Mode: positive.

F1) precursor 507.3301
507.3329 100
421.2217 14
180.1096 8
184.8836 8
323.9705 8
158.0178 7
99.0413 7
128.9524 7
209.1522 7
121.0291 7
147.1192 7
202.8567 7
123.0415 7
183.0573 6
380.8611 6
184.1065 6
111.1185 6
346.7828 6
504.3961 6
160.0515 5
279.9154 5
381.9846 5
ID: Ion formula probably C29H47O7+. A better scan would help confirm this. RT 396 s.

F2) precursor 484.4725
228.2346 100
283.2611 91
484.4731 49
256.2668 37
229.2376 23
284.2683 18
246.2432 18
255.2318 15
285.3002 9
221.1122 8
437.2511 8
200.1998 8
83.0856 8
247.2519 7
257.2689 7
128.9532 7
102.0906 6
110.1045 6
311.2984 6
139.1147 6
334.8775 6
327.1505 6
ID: Ion formula C30H62NO3+; adduct and structure open. A better scan would help confirm this. RT 397 s.

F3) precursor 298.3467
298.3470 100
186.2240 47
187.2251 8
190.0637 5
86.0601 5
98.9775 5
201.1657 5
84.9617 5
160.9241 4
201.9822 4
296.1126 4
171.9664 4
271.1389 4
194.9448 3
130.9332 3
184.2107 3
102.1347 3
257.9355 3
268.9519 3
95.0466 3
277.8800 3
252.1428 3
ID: Ion formula probably C20H44N+. RT 348 s.

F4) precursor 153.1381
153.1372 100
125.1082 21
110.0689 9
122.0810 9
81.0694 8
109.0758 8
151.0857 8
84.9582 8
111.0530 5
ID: Ion formula probably C9H17N2+. RT 364 s.

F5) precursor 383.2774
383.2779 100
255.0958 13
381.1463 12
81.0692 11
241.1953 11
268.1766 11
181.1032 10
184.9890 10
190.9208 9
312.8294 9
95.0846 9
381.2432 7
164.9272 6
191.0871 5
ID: Ion formula probably C20H40NaO5+. This ion alone may not settle the call. RT 374 s.

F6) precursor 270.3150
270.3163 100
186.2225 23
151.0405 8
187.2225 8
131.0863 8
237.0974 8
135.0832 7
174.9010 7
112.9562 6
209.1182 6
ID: Ion formula C18H40N+; adduct and structure open. RT 360 s.

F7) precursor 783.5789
357.2791 100 C24H37O2+
358.2826 22
339.2678 11 C24H35O+
195.1400 4
321.2556 4
375.2870 3
215.1794 3
221.1536 3
229.1961 2
355.2645 2
359.2809 2
ID: [M+H]+ of C48H78O8; a weak lead is CC(CCC(=O)O)C1CCC2C3C(O)CC4CC(OC(=O)CCC(C)C5CCC6C7C(O)CC8CC(O)CCC8(C)C7CC(O)C56C)CCC4(C)C3CCC12C or something close to it. RT 358 s.
Possible structures for C48H78O8 [M+H]+ (probability): CC(CCC(=O)O)C1CCC2C3C(O)CC4CC(OC(=O)CCC(C)C5CCC6C7C(O)CC8CC(O)CCC8(C)C7CC(O)C56C)CCC4(C)C3CCC12C (0.38) | CC(CCC(=O)OC1CCC2(C)C(C1)CC(O)C1C2CC(O)C2(C)C(C(C)CCC(=O)O)CCC12)C1CCC2C3CCC4CC(O)CCC4(C)C3CC(O)C12C (0.10) | CC(CCC(=O)OC1CCC2(C)C(C1)CC(O)C1C2CC(O)C2(C)C(C(C)CCC(=O)O)CCC12)C1CCC2C3C(O)CC4CC(O)CCC4(C)C3CCC12C (0.07) | something else (0.45)

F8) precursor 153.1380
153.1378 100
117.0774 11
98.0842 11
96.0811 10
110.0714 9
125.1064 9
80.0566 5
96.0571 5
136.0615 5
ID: Ion formula probably C9H17N2+. RT 390 s.

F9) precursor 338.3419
97.1021 100 C7H13+
83.0848 81 C6H11+
100.0754 63 C5H10NO+
114.0910 58 C6H12NO+
109.1021 55 C8H13+
95.0855 48 C7H11+
135.1158 46
81.0699 45 C6H9+
97.0642 42 C6H9O+
139.1115 40 C9H15O+
93.0695 39 C7H9+
149.1326 33 C11H17+
85.1023 29
111.0802 29 C7H11O+
83.0495 27 C5H7O+
321.3152 25 C22H41O+ loss of NH3
303.3040 24 C22H39+ loss of H2O + NH3
125.0939 20
111.1144 20
79.0532 16
107.0849 16 C8H11+
279.2716 14
ID: Ion C22H44NO+, likely [M+H]+ of C22H43NO; structure open. Likely class: Fatty Acyls. RT 381 s.

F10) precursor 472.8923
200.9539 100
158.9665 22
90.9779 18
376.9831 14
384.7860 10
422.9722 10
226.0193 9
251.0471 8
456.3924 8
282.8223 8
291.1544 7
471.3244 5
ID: Reads as inorganic or metal-containing ion. RT 398 s.

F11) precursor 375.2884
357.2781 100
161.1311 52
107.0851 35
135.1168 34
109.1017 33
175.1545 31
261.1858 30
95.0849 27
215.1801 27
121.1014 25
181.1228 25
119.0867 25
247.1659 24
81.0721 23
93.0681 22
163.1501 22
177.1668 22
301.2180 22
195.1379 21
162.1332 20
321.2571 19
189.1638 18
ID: Ion formula C24H39O3+; adduct and structure open. RT 350 s.

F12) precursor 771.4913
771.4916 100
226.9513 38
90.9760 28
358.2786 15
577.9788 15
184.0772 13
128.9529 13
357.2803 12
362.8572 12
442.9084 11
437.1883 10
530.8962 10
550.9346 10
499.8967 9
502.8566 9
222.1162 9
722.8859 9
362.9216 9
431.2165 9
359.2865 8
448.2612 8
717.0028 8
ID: Ion formula probably C40H72N2O10P+. RT 394 s.

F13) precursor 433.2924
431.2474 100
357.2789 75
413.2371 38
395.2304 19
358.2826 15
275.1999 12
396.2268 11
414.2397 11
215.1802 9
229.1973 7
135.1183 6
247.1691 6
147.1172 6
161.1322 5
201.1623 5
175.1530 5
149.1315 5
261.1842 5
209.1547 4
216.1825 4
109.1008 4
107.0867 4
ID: Ion formula C24H42NaO5+; adduct and structure open. This ion alone may not settle the call. Some main peaks are unassigned, so the spectrum may be mixed. RT 356 s.

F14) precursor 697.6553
360.3221 100 C22H43NNaO+
361.3242 22
264.9307 10
117.9057 10
362.3371 10 C22H45NNaO+
630.9890 10
175.1155 9
547.0957 9
226.9500 9
691.4543 9
695.0087 8
632.9808 8
679.1525 8
294.8557 8
251.0712 7
420.8270 7
564.3476 7
90.9766 7
681.0066 7
358.1686 7
286.9631 6
695.4446 6
ID: Ion formula probably C44H86N2NaO2+. A better scan would help confirm this. RT 387 s.

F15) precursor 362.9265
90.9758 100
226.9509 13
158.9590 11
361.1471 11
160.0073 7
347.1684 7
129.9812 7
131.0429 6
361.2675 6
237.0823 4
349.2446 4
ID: Reads as inorganic or metal-containing ion. RT 404 s.

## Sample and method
Source given for the study: multiple bacteria species
Acquired on: maXis
Medium: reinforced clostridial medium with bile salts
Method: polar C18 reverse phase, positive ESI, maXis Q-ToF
Time: 72 h anaerobic incubation
Material: bacterial culture
Extract: methanol
Strain: Lachnospiraceae sp. ICM7
Project: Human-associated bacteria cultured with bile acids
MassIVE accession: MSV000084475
